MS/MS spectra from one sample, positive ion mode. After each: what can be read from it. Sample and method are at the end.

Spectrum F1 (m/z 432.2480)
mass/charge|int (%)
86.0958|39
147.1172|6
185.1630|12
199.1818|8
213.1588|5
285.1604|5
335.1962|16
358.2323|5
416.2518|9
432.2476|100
Tentative composition C21H35N3NaO5+. This scan alone may not settle the call. Elutes at 4.4 min.
Annotated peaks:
- 86.0958 C5H12N+
- 147.1172 C11H15+
- 199.1818 C11H23N2O+
- 432.2476 C21H35N3NaO5+ precursor

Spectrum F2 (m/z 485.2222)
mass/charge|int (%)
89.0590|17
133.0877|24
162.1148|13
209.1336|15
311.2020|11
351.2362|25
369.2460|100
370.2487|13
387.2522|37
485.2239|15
Ion C24H37O8S+, likely [M+H]+ of C24H36O8S; structure open. Likely class: Steroids and steroid derivatives. Elutes at 4.4 min.
Annotated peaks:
- 89.0590 C4H9O2+
- 133.0877 C6H13O3+
- 209.1336 C16H17+
- 369.2460 C21H37O3S+ (C3O5 lost)
- 387.2522 C24H35O4+ (H2O4S lost)
- 485.2239 C24H37O8S+ precursor

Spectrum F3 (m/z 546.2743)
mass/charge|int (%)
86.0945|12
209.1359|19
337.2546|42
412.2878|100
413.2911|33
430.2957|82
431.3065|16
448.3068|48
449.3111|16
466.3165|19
[M+H]+ of C26H43NO9S; a weak lead is CC(CCC(=O)NCC(=O)O)C1CCC2C3C(O)CC4CC(OS(=O)(=O)O)CCC4(C)C3CC(O)C12C or something close to it. Likely class: Steroids and steroid derivatives. Elutes at 4.4 min.
Candidates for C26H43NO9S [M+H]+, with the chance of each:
- CC(CCC(=O)NCC(=O)O)C1CCC2C3C(O)CC4CC(OS(=O)(=O)O)CCC4(C)C3CC(O)C12C 0.17
- CC(CCC(=O)NCC(=O)O)C1CCC2C3C(OS(=O)(=O)O)CC4CC(O)CCC4(C)C3CC(O)C12C 0.09
- something else 0.74
Annotated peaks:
- 431.3065 C23H43O7+ (C3HNO2S lost)
- 448.3068 C26H42NO5+ (H2O4S lost)
- 466.3165 C26H44NO6+ (SO3 lost)

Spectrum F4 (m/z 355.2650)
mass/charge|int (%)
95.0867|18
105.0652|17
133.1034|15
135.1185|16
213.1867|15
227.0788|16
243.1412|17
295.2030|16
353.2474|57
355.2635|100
Composition C24H35O2+; not identified further. This scan alone may not settle the call. Elutes at 4.5 min.

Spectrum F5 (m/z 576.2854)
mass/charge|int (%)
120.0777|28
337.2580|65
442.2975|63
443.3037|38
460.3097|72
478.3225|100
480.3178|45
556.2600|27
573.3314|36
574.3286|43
Tentative composition C27H46NO10S+. Elutes at 4.3 min.
Annotated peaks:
- 442.2975 C24H44NO4S+ (C3H2O6 lost)
- 443.3037 C24H43O7+ (C3H3NO3S lost)
- 460.3097 C24H46NO5S+ (C3O5 lost)
- 478.3225 C27H44NO6+ (H2O4S lost)

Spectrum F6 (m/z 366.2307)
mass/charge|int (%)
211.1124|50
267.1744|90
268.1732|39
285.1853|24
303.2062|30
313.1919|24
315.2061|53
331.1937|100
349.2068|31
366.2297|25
Tentative composition C20H32NO5+. Elutes at 4.4 min.
Annotated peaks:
- 267.1744 C19H23O+ (CH9NO4 lost)
- 268.1732 C18H22NO+ (C2H10O4 lost)
- 285.1853 C19H25O2+ (CH7NO3 lost)
- 331.1937 C20H27O4+ (H2O + NH3 lost)
- 366.2297 C20H32NO5+ precursor

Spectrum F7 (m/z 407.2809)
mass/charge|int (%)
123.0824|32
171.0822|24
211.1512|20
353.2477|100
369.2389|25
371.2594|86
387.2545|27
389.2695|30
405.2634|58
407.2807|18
Neutral losses: H2O to 389.2695, 2 H2O to 371.2594, 3 H2O to 353.2477. No formula scored well. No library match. Elutes at 4.5 min.

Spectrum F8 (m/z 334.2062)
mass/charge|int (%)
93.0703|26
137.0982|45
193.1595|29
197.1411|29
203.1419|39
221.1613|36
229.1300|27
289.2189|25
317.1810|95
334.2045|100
Neutral losses: NH3 to 317.1810. Ranked ion formulas (unconfirmed): C16H32NO4S+ (score 0.42, explains 75%). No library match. Elutes at 4.4 min.

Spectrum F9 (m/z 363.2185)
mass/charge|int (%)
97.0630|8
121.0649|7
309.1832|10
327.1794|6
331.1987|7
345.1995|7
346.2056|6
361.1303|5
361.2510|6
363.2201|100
Tentative composition C21H31O5+. Elutes at 4.4 min.

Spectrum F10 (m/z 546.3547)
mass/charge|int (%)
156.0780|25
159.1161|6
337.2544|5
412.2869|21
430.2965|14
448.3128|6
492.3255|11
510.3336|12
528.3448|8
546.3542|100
[M+H]+ of C30H47N3O6; a weak lead is His-CA, CC(CCC(=O)NC(Cc1cnc[nH]1)C(=O)O)C1CCC2C3C(O)CC4CC(O)CCC4(C)C3CC(O)C12C or something close to it. Likely class: Steroids and steroid derivatives. Elutes at 4.4 min.
Candidates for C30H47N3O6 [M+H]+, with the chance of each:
- His-CA, CC(CCC(=O)NC(Cc1cnc[nH]1)C(=O)O)C1CCC2C3C(O)CC4CC(O)CCC4(C)C3CC(O)C12C 0.20
- CC(CCC(=O)c1ncc(CC(N)C(=O)O)[nH]1)C1CCC2C3C(O)CC4CC(O)CCC4(C)C3CC(O)C12C 0.13
- something else 0.67
Annotated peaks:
- 156.0780 C6H10N3O2+
- 159.1161 C12H15+
- 337.2544 C24H33O+
- 448.3128 C26H42NO5+ (C4H6N2O lost)
- 492.3255 C30H42N3O3+ (3 H2O lost)
- 510.3336 C30H44N3O4+ (2 H2O lost)
- 528.3448 C30H46N3O5+ (H2O lost)

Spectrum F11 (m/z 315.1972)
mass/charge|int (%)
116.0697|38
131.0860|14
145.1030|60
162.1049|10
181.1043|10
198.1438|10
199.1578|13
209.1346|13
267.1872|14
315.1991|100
Composition C20H27O3+; not identified further. Elutes at 4.3 min.

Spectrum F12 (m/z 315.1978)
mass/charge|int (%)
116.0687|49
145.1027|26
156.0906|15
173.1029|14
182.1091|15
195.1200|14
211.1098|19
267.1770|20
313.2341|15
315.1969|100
No formula scored well. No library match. Elutes at 4.3 min.

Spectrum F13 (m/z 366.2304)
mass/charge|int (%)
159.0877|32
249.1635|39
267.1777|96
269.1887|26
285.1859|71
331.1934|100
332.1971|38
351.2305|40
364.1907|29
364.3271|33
Tentative composition C20H32NO5+. Elutes at 4.3 min.

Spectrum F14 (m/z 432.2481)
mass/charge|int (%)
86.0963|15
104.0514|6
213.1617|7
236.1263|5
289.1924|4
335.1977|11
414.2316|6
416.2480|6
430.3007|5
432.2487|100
Tentative composition C21H35N3NaO5+. This scan alone may not settle the call. Elutes at 4.4 min.
Annotated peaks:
- 86.0963 C5H12N+
- 104.0514 C7H6N+
- 432.2487 C21H35N3NaO5+ precursor

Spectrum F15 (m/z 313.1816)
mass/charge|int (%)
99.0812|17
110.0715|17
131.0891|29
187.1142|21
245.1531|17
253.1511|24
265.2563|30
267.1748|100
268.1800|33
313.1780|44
Ion C20H25O3+, likely [M+H]+ of C20H24O3; structure open. Much of the strong signal is not assigned to this ion. Elutes at 4.3 min.

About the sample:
Species: Mus musculus
Instrument: maXis
Treatment: high-fat diet
Material: feces
Method: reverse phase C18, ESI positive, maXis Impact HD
Time: 6 months
Health: NASH, obese, no b or t cells
Antibiotics: none
Strain: C57Bl/6
Extract: ethanol-water (9:1)
Project: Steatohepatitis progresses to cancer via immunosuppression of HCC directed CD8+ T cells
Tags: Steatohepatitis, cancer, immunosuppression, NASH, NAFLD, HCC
